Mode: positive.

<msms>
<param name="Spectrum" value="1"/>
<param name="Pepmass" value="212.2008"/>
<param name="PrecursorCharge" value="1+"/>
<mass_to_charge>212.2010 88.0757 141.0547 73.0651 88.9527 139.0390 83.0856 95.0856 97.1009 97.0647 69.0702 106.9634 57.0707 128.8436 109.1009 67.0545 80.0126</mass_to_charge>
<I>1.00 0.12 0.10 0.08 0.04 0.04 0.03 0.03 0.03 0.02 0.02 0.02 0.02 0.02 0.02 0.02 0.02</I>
<label>"C13H26NO+ precursor" "C4H10NO+" "" "C4H9O+" "" "" "C6H11+" "C7H11+" "C7H13+" "C6H9O+" "C5H9+" "" "C4H9+" "" "C8H13+" "C5H7+" ""</label>
</msms>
Likely formula C13H25NO ([M+H]+, ion C13H26NO+). (p = 0.80). Elutes at 309 s.

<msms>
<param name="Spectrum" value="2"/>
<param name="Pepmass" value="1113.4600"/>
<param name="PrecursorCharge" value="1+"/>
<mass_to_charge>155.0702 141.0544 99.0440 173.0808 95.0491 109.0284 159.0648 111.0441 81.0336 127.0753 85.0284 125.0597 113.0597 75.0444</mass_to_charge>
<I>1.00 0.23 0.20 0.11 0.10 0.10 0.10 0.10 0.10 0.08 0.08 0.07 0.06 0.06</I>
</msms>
Fragments with one fitting formula: 127.0753 C7H11O2+, 125.0597 C7H9O2+, 113.0597 C6H9O2+, 111.0441 C6H7O2+, 109.0284 C6H5O2+, 99.0440 C5H7O2+, 95.0491 C6H7O+, 85.0284 C4H5O2+, 81.0336 C5H5O+, 75.0444 C3H7O2+. No formula scored well. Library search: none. Elutes at 311 s.

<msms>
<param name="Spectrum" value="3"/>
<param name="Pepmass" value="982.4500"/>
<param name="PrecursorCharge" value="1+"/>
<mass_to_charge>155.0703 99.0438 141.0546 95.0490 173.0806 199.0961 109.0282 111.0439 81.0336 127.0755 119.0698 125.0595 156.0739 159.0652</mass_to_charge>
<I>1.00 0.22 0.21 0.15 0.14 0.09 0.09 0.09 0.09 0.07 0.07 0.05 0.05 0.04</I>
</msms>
Fragments with one fitting formula: 155.0703 C8H11O3+, 141.0546 C7H9O3+, 127.0755 C7H11O2+, 119.0698 C5H11O3+, 81.0336 C5H5O+. No formula scored well. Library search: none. Elutes at 312 s.

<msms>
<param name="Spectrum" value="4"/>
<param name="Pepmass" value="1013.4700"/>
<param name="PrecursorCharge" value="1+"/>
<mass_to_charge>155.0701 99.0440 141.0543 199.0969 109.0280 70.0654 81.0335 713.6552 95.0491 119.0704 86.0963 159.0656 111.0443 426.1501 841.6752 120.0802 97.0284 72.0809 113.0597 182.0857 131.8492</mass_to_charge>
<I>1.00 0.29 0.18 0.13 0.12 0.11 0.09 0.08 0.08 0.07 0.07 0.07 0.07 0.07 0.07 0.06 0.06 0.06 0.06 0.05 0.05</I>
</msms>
Fragments with one fitting formula: 120.0802 C8H10N+, 119.0704 C5H11O3+, 113.0597 C6H9O2+, 111.0443 C6H7O2+, 99.0440 C5H7O2+, 97.0284 C5H5O2+, 95.0491 C6H7O+, 86.0963 C5H12N+, 81.0335 C5H5O+, 72.0809 C4H10N+, 70.0654 C4H8N+. No formula scored well. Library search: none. Elutes at 313 s.

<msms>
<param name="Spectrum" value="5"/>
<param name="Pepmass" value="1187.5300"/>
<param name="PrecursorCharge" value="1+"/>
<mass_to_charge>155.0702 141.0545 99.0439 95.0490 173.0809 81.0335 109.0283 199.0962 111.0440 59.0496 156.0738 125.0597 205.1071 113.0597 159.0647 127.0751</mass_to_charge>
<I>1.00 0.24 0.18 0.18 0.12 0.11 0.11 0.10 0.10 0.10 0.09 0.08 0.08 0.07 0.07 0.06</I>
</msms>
Fragments with one fitting formula: 125.0597 C7H9O2+, 113.0597 C6H9O2+, 111.0440 C6H7O2+, 81.0335 C5H5O+, 59.0496 C3H7O+. No formula scored well. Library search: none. Elutes at 314 s.

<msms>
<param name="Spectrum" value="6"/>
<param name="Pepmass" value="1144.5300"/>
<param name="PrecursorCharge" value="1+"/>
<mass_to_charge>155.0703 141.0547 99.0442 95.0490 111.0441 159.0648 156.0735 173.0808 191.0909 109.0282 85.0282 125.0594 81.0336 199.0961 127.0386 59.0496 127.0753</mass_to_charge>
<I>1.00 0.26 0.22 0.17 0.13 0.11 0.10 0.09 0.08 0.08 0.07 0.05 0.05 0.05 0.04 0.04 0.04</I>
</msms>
Fragments with one fitting formula: 155.0703 C8H11O3+, 141.0547 C7H9O3+, 111.0441 C6H7O2+, 99.0442 C5H7O2+, 85.0282 C4H5O2+. No formula scored well. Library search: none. Elutes at 324 s.

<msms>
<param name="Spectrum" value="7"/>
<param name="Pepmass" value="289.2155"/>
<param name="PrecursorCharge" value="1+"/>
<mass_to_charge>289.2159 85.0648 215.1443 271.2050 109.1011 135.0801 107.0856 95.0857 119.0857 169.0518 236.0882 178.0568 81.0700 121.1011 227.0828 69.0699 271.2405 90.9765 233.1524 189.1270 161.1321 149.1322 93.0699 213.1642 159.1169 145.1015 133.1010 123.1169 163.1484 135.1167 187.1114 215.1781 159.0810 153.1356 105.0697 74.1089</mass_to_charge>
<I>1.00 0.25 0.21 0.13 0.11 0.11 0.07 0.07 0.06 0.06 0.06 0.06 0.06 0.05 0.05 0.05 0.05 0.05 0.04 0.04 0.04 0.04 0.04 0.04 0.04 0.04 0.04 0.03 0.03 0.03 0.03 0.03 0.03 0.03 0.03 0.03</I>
<label>"C19H29O2+ precursor" "C5H9O+" "" "C19H27O+ (H2O lost)" "C8H13+" "C9H11O+" "C8H11+" "C7H11+" "C9H11+" "" "" "" "C6H9+" "C9H13+" "" "C5H9+" "" "" "C15H21O2+ (C4H8 lost)" "C13H17O+" "C12H17+" "C11H17+" "C7H9+" "C16H21+ (C3H8O2 lost)" "C12H15+" "C11H13+" "C10H13+" "C9H15+" "C12H19+" "C10H15+" "C13H15O+" "" "C11H11O+" "" "C8H9+" ""</label>
</msms>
Tentative composition C19H29O2+. (p = 0.64). Elutes at 327 s.

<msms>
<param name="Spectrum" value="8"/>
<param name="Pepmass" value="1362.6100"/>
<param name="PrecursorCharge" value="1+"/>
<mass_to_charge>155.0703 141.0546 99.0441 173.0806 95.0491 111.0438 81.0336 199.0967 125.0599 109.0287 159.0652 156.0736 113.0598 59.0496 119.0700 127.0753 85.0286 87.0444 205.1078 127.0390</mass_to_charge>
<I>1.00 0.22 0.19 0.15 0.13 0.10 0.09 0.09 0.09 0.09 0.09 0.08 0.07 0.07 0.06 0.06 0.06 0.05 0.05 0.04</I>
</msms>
Fragments with one fitting formula: 155.0703 C8H11O3+, 141.0546 C7H9O3+, 127.0753 C7H11O2+, 125.0599 C7H9O2+, 119.0700 C5H11O3+, 113.0598 C6H9O2+, 109.0287 C6H5O2+, 99.0441 C5H7O2+, 95.0491 C6H7O+, 87.0444 C4H7O2+, 85.0286 C4H5O2+, 81.0336 C5H5O+, 59.0496 C3H7O+. No formula scored well. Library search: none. Elutes at 334 s.

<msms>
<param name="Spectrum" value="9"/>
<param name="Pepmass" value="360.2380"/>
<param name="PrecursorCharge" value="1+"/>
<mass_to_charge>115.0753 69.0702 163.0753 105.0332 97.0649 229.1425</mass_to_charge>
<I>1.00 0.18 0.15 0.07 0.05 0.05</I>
<label>"C6H11O2+" "C5H9+" "C10H11O2+" "C7H5O+" "C6H9O+" "C12H21O4+"</label>
</msms>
Tentative composition C18H34NO6+. (p = 0.67). Elutes at 339 s.
Possible structures for C18H30O6 [M+NH4]+ (probability): 1,8,15-trioxacyclohenicosane-2,9,16-trione, O=C1CCCCCOC(=O)CCCCCOC(=O)CCCCCO1, p=0.19; CC1CCCC(=O)OC(C)CCCC(=O)OC(C)CCCC(=O)O1, p=0.12; not listed, p=0.69

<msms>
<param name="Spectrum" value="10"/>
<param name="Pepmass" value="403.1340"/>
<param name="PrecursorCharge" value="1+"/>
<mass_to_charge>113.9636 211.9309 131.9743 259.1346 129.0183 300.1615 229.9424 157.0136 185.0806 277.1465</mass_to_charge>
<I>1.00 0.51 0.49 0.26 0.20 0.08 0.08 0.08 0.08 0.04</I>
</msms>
Reads as iron adduct ion (FeC16H31N2O4S+). (p = 0.83). Elutes at 346 s.

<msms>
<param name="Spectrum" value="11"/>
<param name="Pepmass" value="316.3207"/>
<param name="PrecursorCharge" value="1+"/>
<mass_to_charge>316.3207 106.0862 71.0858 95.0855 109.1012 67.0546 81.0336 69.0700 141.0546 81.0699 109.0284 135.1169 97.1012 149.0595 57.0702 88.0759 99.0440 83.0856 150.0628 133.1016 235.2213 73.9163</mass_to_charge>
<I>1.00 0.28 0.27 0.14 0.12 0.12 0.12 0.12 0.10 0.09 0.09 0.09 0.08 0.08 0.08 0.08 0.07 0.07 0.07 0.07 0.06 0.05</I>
<label>"C19H42NO2+ precursor" "C4H12NO2+" "C5H11+" "C7H11+" "C8H13+" "C5H7+" "" "C5H9+" "" "C6H9+" "" "C10H15+" "C7H13+" "" "C4H9+" "C4H10NO+" "" "C6H11+" "" "" "" ""</label>
</msms>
Tentative composition C19H42NO2+. (p = 0.55). Elutes at 346 s.
Possible structures for C19H38O2 [M+NH4]+ (probability): FA 19:0, CCCCCCCCCCCCCCCCCCC(=O)O, p=0.30; Methyl stearate, CCCCCCCCCCCCCCCCCC(=O)OC, p=0.08; not listed, p=0.62

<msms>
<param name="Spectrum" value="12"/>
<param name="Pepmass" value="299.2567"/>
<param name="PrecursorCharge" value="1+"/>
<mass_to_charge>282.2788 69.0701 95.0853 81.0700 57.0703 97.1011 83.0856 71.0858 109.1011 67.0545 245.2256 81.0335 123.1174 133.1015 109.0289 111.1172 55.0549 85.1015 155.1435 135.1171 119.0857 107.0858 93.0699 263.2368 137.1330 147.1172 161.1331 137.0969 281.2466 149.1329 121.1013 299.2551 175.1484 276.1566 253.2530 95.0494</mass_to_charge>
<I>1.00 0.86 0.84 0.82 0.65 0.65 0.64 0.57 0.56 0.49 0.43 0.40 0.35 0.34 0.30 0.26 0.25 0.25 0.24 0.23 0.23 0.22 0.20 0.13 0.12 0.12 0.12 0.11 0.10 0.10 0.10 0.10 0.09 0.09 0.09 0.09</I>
<label>"" "C5H9+" "C7H11+" "C6H9+" "C4H9+" "C7H13+" "C6H11+" "C5H11+" "C8H13+" "C5H7+" "C18H29+ (3 H2O lost)" "C5H5O+" "C9H15+" "C10H13+" "" "C8H15+" "C4H7+" "C6H13+" "C10H19O+" "C10H15+" "C9H11+" "C8H11+" "C7H9+" "C18H31O+ (2 H2O lost)" "C10H17+" "C11H15+" "C12H17+" "C9H13O+" "C18H33O2+ (H2O lost)" "C11H17+" "C9H13+" "C18H35O3+ precursor" "" "" "C17H33O+ (CH2O2 lost)" "C6H7O+"</label>
</msms>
Ion formula C18H35O3+; adduct and structure open. (p = 1.00). Elutes at 347 s.

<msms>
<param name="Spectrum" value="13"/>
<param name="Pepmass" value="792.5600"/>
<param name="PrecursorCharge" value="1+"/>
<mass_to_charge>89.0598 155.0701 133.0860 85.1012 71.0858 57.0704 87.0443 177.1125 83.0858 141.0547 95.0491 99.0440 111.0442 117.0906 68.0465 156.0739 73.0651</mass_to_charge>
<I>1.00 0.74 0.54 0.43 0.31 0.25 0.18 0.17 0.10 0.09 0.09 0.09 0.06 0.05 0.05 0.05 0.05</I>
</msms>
Fragments with one fitting formula: 141.0547 C7H9O3+, 133.0860 C6H13O3+, 111.0442 C6H7O2+, 95.0491 C6H7O+, 89.0598 C4H9O2+, 87.0443 C4H7O2+, 85.1012 C6H13+, 83.0858 C6H11+, 71.0858 C5H11+, 57.0704 C4H9+. No formula scored well. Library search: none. Elutes at 354 s.

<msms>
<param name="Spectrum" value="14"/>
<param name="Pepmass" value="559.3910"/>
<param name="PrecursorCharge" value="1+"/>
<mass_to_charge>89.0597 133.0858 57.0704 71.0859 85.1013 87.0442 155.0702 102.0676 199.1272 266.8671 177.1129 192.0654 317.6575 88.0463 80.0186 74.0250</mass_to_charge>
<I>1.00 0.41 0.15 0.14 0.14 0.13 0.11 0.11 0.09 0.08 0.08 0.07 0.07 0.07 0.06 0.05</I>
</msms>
Fragments with one fitting formula: 155.0702 C8H11O3+, 89.0597 C4H9O2+, 87.0442 C4H7O2+, 85.1013 C6H13+, 71.0859 C5H11+, 57.0704 C4H9+. No formula scored well. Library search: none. Elutes at 360 s.

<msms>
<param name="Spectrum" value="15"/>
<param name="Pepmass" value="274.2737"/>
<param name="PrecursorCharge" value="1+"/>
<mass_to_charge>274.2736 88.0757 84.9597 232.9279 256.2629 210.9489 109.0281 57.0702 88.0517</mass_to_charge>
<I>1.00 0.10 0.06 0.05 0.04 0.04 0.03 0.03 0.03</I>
<label>"C16H36NO2+ precursor" "C4H10NO+" "" "" "C16H34NO+ (H2O lost)" "" "" "C4H9+" ""</label>
</msms>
Ion formula C16H36NO2+; adduct and structure open. (p = 1.00). Elutes at 362 s.
Possible structures (probability): Palmitic acid, CCCCCCCCCCCCCCCC(=O)O as [M+NH4]+, p=0.30; Lauryldiethanolamine, CCCCCCCCCCCCN(CCO)CCO as [M+H]+, p=0.22; not listed, p=0.48

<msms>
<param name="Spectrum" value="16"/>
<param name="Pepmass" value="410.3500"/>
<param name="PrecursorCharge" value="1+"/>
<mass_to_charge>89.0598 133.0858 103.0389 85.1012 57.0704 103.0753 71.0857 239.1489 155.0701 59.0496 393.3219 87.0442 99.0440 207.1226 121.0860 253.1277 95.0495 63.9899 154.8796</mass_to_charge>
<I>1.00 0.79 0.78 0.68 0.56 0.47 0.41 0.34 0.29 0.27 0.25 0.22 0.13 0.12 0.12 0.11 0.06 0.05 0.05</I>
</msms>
Fragments with one fitting formula: 121.0860 C5H13O3+, 103.0753 C5H11O2+, 103.0389 C4H7O3+, 99.0440 C5H7O2+, 95.0495 C6H7O+, 89.0598 C4H9O2+, 87.0442 C4H7O2+, 85.1012 C6H13+, 71.0857 C5H11+, 59.0496 C3H7O+, 57.0704 C4H9+. No formula scored well. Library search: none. Elutes at 367 s.

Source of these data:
Organism or sample type: Homo sapiens
Mass spectrometer: Q Exactive
Preparation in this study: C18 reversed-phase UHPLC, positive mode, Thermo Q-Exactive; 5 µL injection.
Sample: time: 19:00; method: C18 reversed-phase, positive mode, Q Exactive
Title: SEED - - part 1 Jan 2018
